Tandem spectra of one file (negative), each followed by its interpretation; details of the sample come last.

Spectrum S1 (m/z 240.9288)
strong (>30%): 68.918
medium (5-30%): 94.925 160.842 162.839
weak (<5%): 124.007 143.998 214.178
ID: Reads as inorganic or metal-containing ion.

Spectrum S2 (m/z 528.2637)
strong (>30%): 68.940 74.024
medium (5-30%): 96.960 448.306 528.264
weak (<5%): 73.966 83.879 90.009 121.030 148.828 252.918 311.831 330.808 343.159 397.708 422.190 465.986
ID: Composition C26H42NO8S-; not identified further. Some main peaks are unassigned, so the spectrum may be mixed.

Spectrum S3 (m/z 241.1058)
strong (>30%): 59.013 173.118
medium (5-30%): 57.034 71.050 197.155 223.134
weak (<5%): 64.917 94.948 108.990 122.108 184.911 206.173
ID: No annotation.

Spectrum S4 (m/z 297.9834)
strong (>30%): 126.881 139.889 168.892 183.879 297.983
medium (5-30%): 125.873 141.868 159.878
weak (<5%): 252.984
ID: Reads as inorganic or metal-containing ion.

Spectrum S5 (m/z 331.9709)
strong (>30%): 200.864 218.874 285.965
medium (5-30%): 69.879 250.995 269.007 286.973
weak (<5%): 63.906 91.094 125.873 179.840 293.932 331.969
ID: Reads as inorganic or metal-containing ion.

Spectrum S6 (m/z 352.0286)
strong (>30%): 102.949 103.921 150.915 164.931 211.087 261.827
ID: Reads as inorganic or metal-containing ion.

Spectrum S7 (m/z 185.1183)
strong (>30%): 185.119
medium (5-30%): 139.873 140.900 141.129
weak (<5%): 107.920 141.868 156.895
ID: Best ion formula, uncertain: C10H17O3-.

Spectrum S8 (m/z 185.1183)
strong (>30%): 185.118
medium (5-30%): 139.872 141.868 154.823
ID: Composition C10H17O3-; not identified further.
